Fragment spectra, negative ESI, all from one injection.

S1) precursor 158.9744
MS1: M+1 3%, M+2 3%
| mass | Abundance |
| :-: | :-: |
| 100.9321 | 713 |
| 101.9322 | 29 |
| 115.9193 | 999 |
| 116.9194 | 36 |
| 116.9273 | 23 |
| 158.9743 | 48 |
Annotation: Likely inorganic or metal-containing ion. (p = 0.80). It comes off at 549 s. CE 21.5.

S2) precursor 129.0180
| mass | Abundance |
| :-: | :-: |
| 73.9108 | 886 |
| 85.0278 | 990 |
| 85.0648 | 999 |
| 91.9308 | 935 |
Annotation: Likely inorganic or metal-containing ion. This scan alone may not settle the call. (p = 0.78) The spectrum may be mixed. It comes off at 551 s. CE 21.5.

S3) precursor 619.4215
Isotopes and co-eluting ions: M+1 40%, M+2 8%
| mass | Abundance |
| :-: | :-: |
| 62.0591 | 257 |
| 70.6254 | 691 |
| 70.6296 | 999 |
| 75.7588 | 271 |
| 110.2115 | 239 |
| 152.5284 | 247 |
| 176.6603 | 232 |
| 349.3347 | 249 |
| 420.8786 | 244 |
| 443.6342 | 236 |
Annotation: Best ion formula, uncertain: C36H59O8-. This scan alone may not settle the call. Some main peaks are unassigned, so the spectrum may be mixed. It comes off at 552 s. CE 21.5.

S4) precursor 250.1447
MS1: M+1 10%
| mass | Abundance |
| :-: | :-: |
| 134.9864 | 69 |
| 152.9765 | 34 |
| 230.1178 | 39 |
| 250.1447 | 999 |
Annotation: Likely inorganic or metal-containing ion. This scan alone may not settle the call. (p = 0.78). It comes off at 553 s. CE 21.5.

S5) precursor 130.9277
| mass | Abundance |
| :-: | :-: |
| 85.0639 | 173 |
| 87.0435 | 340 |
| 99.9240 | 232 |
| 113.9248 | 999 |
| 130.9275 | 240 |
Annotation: Likely inorganic or metal-containing ion. (p = 0.80) The spectrum may be mixed. It comes off at 553 s. CE 21.5.

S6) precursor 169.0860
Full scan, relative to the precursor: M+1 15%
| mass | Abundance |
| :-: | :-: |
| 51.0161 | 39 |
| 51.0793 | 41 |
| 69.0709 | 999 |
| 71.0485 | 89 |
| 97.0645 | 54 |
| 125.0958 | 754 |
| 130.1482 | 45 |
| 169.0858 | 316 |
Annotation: Neutral losses: CO2 to 125.0958. It comes off at 554 s. CE 21.5.

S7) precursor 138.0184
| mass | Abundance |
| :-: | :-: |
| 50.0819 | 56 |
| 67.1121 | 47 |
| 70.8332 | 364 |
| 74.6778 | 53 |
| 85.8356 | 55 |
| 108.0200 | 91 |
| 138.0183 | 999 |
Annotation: Likely inorganic or metal-containing ion. This scan alone may not settle the call. (p = 0.78). It comes off at 555 s. CE 21.5.

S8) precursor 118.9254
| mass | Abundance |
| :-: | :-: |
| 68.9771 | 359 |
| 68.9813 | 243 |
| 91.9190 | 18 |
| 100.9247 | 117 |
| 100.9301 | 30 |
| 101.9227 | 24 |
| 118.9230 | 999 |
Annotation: Likely inorganic or metal-containing ion. (p = 0.80) The spectrum may be mixed. It comes off at 555 s. CE 21.5.

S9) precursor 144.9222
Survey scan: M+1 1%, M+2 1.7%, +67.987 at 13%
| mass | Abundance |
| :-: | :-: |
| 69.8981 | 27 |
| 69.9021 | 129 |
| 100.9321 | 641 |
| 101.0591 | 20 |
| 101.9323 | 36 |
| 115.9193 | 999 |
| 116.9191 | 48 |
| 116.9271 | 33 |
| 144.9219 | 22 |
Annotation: Likely inorganic or metal-containing ion. (p = 0.80). It comes off at 556 s. CE 21.5.

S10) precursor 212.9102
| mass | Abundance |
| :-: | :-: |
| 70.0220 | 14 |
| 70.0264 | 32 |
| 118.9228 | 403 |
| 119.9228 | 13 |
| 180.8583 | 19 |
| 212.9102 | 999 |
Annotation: Likely inorganic or metal-containing ion. (p = 0.80). It comes off at 556 s. CE 21.5.

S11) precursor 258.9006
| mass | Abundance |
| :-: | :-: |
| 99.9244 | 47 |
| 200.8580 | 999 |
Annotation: Likely inorganic or metal-containing ion. This scan alone may not settle the call. (p = 0.78). It comes off at 556 s. CE 21.5.

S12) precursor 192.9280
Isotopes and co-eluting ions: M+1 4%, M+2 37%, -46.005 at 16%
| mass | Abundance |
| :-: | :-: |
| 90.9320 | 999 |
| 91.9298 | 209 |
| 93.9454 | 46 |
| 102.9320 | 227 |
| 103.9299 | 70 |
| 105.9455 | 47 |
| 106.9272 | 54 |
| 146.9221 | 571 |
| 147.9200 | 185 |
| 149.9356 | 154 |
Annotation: Likely inorganic or metal-containing ion. (p = 0.80). It comes off at 557 s. CE 21.5.

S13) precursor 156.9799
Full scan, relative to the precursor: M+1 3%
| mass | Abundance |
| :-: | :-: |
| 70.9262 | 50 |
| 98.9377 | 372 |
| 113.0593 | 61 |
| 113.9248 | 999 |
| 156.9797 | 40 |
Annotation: Likely inorganic or metal-containing ion. (p = 0.80). It comes off at 558 s. CE 21.5.

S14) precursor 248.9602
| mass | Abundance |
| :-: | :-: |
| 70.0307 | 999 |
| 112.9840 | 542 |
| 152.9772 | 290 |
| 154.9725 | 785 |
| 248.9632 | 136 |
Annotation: Likely inorganic or metal-containing ion. (p = 0.80). It comes off at 559 s. CE 21.5.

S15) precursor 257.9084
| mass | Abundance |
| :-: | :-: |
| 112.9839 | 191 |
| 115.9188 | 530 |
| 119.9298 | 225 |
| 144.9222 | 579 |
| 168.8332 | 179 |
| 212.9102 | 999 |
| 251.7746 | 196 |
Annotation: Likely inorganic or metal-containing ion. (p = 0.80). It comes off at 559 s. CE 21.5.

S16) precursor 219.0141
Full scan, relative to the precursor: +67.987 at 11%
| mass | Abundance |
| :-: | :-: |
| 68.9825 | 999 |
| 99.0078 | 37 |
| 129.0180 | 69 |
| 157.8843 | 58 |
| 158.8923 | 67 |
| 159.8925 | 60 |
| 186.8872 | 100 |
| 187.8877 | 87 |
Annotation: Likely inorganic or metal-containing ion. This scan alone may not settle the call. (p = 0.78). It comes off at 560 s. CE 21.5.

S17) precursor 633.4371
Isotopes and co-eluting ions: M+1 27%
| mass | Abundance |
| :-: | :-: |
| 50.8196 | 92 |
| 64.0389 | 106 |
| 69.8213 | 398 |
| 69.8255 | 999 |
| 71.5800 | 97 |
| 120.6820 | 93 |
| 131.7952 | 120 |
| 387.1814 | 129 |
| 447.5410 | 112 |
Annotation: Best ion formula, uncertain: C37H61O8-. This scan alone may not settle the call. Some main peaks are unassigned, so the spectrum may be mixed. It comes off at 560 s. CE 21.5.

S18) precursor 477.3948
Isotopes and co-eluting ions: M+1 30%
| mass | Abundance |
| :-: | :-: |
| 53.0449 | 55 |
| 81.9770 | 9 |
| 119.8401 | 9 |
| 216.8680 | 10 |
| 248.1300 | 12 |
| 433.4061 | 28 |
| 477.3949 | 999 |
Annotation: Best ion formula, uncertain: C30H53O4-. It comes off at 560 s. CE 21.5.

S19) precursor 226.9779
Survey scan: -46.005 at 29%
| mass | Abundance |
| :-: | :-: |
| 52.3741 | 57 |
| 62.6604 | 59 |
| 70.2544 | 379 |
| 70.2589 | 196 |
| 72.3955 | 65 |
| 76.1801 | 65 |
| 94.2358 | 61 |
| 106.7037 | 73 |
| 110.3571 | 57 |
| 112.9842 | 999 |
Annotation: Likely inorganic or metal-containing ion. This scan alone may not settle the call. (p = 0.78). It comes off at 563 s. CE 21.5.

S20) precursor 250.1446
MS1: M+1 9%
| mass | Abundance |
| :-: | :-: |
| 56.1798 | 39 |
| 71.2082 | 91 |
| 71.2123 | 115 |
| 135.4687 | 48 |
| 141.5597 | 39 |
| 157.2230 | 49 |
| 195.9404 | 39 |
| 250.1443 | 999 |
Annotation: Likely inorganic or metal-containing ion. This scan alone may not settle the call. (p = 0.78). It comes off at 565 s. CE 21.5.

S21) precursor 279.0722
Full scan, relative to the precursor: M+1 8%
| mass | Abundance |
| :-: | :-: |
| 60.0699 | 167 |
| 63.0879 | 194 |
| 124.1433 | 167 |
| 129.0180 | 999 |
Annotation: Best ion formula, uncertain: C10H15O9-. This scan alone may not settle the call. It comes off at 566 s. CE 21.5.

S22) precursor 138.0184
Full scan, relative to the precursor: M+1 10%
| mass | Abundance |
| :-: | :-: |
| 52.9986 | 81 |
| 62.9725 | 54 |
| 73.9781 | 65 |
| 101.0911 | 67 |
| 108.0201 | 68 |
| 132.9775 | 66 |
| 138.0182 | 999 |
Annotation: Likely inorganic or metal-containing ion. This scan alone may not settle the call. (p = 0.78). It comes off at 567 s. CE 21.5.

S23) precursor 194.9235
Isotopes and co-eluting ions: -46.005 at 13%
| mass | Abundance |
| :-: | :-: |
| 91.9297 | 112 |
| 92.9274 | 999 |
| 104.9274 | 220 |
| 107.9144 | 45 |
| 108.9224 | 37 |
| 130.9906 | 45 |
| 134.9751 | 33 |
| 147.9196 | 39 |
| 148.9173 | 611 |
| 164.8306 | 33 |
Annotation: Likely inorganic or metal-containing ion. (p = 0.80). It comes off at 569 s. CE 21.5.

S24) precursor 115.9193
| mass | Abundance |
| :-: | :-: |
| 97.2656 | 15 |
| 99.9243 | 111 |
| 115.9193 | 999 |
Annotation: Likely inorganic or metal-containing ion. This scan alone may not settle the call. (p = 0.78). It comes off at 570 s. CE 21.5.

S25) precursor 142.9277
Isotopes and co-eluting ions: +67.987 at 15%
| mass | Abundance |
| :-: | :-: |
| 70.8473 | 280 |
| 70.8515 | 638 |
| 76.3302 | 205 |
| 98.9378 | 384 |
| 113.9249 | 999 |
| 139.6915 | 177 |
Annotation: Likely inorganic or metal-containing ion. This scan alone may not settle the call. (p = 0.78). It comes off at 570 s. CE 21.5.

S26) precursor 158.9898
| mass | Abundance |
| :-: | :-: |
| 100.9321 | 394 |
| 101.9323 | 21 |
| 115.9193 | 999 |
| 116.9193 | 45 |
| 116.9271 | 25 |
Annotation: Likely inorganic or metal-containing ion. (p = 0.80) The spectrum may be mixed. It comes off at 572 s. CE 21.5.

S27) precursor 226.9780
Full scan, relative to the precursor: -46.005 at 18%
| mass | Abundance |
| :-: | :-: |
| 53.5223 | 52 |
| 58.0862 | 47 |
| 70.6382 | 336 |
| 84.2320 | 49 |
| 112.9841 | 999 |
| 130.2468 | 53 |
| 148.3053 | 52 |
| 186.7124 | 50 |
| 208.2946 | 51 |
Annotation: Likely inorganic or metal-containing ion. This scan alone may not settle the call. (p = 0.78). It comes off at 574 s. CE 21.5.

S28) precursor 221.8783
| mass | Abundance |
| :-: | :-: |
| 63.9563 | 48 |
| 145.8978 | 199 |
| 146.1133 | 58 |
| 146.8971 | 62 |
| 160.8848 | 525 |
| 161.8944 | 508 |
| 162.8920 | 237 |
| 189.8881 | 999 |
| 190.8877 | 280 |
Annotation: Likely inorganic or metal-containing ion. (p = 0.80). It comes off at 574 s. CE 21.5.

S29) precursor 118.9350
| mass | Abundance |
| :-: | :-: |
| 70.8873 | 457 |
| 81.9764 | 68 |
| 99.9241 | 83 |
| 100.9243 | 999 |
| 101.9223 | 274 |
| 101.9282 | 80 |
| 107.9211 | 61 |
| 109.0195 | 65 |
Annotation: Likely inorganic or metal-containing ion. This scan alone may not settle the call. (p = 0.78) The spectrum may be mixed. It comes off at 575 s. CE 21.5.

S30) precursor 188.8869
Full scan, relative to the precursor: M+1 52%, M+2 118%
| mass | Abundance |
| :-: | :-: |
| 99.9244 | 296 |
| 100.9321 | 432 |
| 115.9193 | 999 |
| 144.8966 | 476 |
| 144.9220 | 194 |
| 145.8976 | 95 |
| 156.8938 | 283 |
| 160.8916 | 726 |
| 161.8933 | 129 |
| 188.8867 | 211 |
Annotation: Likely inorganic or metal-containing ion. (p = 0.80). It comes off at 575 s. CE 21.5.

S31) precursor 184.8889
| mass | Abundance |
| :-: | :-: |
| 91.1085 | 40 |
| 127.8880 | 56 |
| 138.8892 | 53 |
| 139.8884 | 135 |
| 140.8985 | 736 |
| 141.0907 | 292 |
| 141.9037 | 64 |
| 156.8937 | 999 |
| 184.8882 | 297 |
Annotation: Neutral losses: CO to 156.8937, CO2 to 140.8985. It comes off at 576 s. CE 21.5.

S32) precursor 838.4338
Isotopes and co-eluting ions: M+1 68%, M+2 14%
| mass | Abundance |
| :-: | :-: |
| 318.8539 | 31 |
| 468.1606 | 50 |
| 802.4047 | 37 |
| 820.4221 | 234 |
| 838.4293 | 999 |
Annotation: Reads as salt cluster ion (H5O3Cl13Na11K2-). (p = 0.55). It comes off at 576 s. CE 21.5.

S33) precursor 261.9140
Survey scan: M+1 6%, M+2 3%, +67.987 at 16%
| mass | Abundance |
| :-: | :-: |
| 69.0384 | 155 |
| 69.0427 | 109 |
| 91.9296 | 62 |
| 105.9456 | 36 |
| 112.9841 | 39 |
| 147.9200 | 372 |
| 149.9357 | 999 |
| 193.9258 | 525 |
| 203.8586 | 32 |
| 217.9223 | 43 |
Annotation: Likely inorganic or metal-containing ion. (p = 0.80). It comes off at 577 s. CE 21.5.

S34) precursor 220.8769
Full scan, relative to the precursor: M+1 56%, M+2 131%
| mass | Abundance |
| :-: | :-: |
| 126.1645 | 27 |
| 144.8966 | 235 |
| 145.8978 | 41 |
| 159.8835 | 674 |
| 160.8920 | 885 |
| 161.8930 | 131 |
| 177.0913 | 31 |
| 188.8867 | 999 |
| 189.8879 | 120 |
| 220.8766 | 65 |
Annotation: Likely inorganic or metal-containing ion. (p = 0.80). It comes off at 577 s. CE 21.5.

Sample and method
Species: Solanum lycopersicum
Acquired on: Thermo Q Exactive Plus Orbitrap
Material: roots
Treatment: hypoxia (48 h waterlogging)
Extract: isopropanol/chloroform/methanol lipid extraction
Strain: Moneymaker
Method: C30 reversed phase, negative mode
Sample: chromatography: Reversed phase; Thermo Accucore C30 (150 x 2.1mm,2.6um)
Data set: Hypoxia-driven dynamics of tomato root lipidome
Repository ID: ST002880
